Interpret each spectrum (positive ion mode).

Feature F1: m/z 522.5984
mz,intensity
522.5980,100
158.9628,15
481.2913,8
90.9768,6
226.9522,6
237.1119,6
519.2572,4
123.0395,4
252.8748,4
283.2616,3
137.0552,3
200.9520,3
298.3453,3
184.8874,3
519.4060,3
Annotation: Reads as inorganic or metal-containing ion. Confidence 0.80. Retention 10.7 min.

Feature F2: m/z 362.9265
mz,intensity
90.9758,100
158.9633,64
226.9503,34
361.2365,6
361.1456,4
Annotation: Reads as inorganic or metal-containing ion. Confidence 0.80. Retention 10.8 min.

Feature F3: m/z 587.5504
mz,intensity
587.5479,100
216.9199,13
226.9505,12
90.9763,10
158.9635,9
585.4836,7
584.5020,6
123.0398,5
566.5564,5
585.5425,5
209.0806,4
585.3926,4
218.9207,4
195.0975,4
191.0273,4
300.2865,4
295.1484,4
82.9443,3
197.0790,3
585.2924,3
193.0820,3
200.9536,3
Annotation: Reads as inorganic or metal-containing ion. A better scan would help confirm this. Confidence 0.78. Retention 10.8 min.

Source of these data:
Organism: Mus musculus
MS platform: maXis
This injection: health: unhealthy (Salmonella infected); method: C18 reverse phase, positive ESI, Bruker maXis Impact; material: feces; sex: female; time: day 15; treatment: Salmonella infection; extract: 50% methanol
Study: SEED - Mouse Fecal Samples
Tags: mouse, fecal, CMI, SEED
Repository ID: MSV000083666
